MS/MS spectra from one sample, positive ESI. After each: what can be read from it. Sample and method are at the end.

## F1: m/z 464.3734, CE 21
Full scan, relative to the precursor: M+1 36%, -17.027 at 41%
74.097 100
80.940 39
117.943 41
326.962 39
Tentative composition C28H50NO4+. Much of the strong signal is not assigned to this ion. Elutes at 1398 s.

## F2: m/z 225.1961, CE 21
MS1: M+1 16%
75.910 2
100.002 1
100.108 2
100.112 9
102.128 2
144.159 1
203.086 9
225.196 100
Tentative composition C13H25N2O+. This scan alone may not settle the call. Elutes at 1401 s.

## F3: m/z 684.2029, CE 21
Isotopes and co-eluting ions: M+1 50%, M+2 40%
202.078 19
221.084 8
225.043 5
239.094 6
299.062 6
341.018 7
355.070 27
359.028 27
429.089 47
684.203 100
Reads as siloxane background ion. Elutes at 1396 s.

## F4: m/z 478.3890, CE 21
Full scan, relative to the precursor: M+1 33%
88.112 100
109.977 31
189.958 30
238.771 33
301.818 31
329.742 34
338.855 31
Tentative composition C29H52NO4+. Much of the strong signal is not assigned to this ion. Elutes at 1400 s.

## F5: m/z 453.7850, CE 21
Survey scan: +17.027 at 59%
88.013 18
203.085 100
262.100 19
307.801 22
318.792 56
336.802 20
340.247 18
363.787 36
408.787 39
Reads as inorganic or metal-containing ion. Elutes at 1393 s.

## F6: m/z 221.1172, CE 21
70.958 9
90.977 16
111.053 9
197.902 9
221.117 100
Tentative composition C13H17O3+. This scan alone may not settle the call. The spectrum may be mixed. Elutes at 1399 s.

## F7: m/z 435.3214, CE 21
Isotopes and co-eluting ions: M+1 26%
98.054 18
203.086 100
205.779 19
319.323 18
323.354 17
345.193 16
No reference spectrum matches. Candidate ion formulas, none certain: C25H43N2O4+ (46% of fragment height). Elutes at 1401 s.

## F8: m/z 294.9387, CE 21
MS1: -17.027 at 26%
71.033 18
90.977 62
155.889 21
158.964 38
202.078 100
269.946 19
Likely salt cluster ion: C4O4F6Na3+. Elutes at 1396 s.

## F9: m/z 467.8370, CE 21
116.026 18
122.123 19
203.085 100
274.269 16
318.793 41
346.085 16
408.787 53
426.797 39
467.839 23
Reads as inorganic or metal-containing ion. Elutes at 1393 s.

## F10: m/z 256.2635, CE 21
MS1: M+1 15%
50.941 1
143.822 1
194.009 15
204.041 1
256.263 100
Tentative composition C16H34NO+. Elutes at 1399 s.

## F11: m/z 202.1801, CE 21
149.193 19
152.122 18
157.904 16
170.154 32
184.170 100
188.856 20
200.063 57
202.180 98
C11H24NO2+; most likely C11H23NO2 as [M+H]+. No structure assigned. This scan alone may not settle the call. Elutes at 1400 s.
Peak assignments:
- 170.154 = C10H20NO+ loss of CH4O
- 184.170 = C11H22NO+ loss of H2O
- 202.180 = C11H24NO2+ precursor
Chance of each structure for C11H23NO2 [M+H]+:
- 0.26 11-aminoundecanoicacid, NCCCCCCCCCCC(=O)O
- 0.74 none of these

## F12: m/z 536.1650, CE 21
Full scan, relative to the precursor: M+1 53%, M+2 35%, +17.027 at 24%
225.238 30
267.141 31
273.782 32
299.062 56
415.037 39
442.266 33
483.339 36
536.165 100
Reads as siloxane background ion. This scan alone may not settle the call. Elutes at 1398 s.

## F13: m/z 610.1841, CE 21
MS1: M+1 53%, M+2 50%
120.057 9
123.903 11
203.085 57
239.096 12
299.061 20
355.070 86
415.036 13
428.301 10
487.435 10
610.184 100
Reads as siloxane background ion. Elutes at 1395 s.

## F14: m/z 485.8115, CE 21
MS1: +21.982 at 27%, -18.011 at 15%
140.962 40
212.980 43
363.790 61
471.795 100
Reads as inorganic or metal-containing ion. Elutes at 1395 s.

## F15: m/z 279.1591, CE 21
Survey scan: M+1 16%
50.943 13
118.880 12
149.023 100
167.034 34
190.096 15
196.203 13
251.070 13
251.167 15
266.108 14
C16H23O4+; most likely C16H22O4 as [M+H]+. No structure assigned. Likely class: Benzene and substituted derivatives. Elutes at 1398 s.
Peak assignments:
- 149.023 = C8H5O3+ loss of C8H18O
- 167.034 = C8H7O4+ loss of C8H16
Chance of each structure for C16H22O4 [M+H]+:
- 0.21 Octyl hydrogen phthalate, CCCCCCCCOC(=O)c1ccccc1C(=O)O
- 0.04 Dibutyl phthalate, CCCCOC(=O)c1ccccc1C(=O)OCCCC
- 0.04 Diisobutyl phthalate, CC(C)COC(=O)c1ccccc1C(=O)OCC(C)C
- 0.71 none of these

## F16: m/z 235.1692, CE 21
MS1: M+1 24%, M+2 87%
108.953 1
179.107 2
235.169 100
Tentative composition C15H23O2+. This scan alone may not settle the call. Elutes at 1394 s.
Peak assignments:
- 179.107 = C11H15O2+ loss of C4H8
- 235.169 = C15H23O2+ precursor

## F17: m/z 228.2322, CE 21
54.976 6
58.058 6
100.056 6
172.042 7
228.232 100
Tentative composition C14H30NO+. This scan alone may not settle the call. Elutes at 1402 s.

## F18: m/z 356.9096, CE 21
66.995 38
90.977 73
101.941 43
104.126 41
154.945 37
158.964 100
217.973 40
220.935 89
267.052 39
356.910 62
Reads as inorganic or metal-containing ion. Elutes at 1400 s.

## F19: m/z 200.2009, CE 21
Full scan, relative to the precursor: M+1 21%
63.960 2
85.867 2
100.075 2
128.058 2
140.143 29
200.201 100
C12H26NO+; most likely C12H25NO as [M+H]+. No structure assigned. Elutes at 1396 s.
Peak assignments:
- 100.075 = C5H10NO+ loss of C7H16
- 140.143 = C9H18N+ loss of C3H8O
- 200.201 = C12H26NO+ precursor

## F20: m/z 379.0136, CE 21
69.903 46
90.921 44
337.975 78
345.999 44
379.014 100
Reads as inorganic or metal-containing ion. Elutes at 1400 s.

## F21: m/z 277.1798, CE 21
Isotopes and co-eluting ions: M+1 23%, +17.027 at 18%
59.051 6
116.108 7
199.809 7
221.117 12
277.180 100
Tentative composition C17H25O3+. Elutes at 1399 s.

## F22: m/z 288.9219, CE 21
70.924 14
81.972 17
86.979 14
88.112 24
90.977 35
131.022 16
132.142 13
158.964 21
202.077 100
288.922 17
Reads as inorganic or metal-containing ion. This scan alone may not settle the call. The spectrum may be mixed. Elutes at 1395 s.

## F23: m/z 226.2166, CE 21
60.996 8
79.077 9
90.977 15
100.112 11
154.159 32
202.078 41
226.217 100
Tentative composition C14H28NO+. The spectrum may be mixed. Elutes at 1397 s.

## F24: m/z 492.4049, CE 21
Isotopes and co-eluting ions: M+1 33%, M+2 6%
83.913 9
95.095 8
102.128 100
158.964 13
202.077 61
Tentatively CCCCCCNC(=O)CCC(C)C1CCC2C3C(O)CC4CC(O)CCC4(C)C3CC(O)C12C or a related isomer (C30H53NO4, [M+H]+). This scan alone may not settle the call. Elutes at 1397 s.
Peak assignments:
- 102.128 = C6H16N+
Chance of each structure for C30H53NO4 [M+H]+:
- 0.36 CCCCCCNC(=O)CCC(C)C1CCC2C3C(O)CC4CC(O)CCC4(C)C3CC(O)C12C
- 0.05 CCCCCCNC(=O)CCC(C)C1CCC2C3C(O)C(O)C4CC(O)CCC4(C)C3CCC12C (in silico)
- 0.59 none of these

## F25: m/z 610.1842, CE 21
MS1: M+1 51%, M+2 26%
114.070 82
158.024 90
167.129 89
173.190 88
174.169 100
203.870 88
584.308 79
Reads as siloxane background ion. This scan alone may not settle the call. Elutes at 1401 s.

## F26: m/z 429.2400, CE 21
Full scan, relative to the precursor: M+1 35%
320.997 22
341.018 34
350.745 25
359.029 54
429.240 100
Reads as siloxane background ion. This scan alone may not settle the call. Elutes at 1394 s.

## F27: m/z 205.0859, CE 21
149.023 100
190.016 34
The ion is C12H13O3+. This scan alone may not settle the call. Elutes at 1398 s.
Peak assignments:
- 149.023 = C8H5O3+ loss of C4H8
Chance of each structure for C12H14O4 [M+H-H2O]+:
- 0.24 Monobutyl phthalate, CCCCOC(=O)c1ccccc1C(=O)O
- 0.05 Diethyl phthalate, CCOC(=O)c1ccccc1C(=O)OCC
- 0.71 none of these

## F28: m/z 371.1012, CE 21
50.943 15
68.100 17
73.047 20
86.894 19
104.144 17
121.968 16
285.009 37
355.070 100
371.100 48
Reads as siloxane background ion. This scan alone may not settle the call. Elutes at 1400 s.

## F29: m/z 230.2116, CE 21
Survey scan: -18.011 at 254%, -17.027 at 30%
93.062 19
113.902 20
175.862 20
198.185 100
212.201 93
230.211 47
C13H28NO2+; most likely C13H27NO2 as [M+H]+. No structure assigned. Elutes at 1393 s.
Peak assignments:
- 198.185 = C12H24NO+ loss of CH4O
- 212.201 = C13H26NO+ loss of H2O
- 230.211 = C13H28NO2+ precursor

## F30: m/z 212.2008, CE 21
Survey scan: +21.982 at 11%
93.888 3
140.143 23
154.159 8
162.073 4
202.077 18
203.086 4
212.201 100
Tentative composition C13H26NO+. Elutes at 1396 s.
Peak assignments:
- 140.143 = C9H18N+ loss of C4H8O
- 154.159 = C10H20N+ loss of C3H6O
- 212.201 = C13H26NO+ precursor

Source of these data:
Organism: Homo sapiens; human cytomegalovirus
MS platform: Thermo Orbitrap Exploris 240
Preparation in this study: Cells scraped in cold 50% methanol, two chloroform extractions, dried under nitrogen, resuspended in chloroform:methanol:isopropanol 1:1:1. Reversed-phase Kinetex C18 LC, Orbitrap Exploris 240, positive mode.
Sample metadata: treatment: HCMV infection with vehicle (water); material: cultured primary fibroblast cells; method: positive mode, reversed phase C18; time: 72 hours post infection; strain: primary human foreskin fibroblasts (HFF)
Dataset: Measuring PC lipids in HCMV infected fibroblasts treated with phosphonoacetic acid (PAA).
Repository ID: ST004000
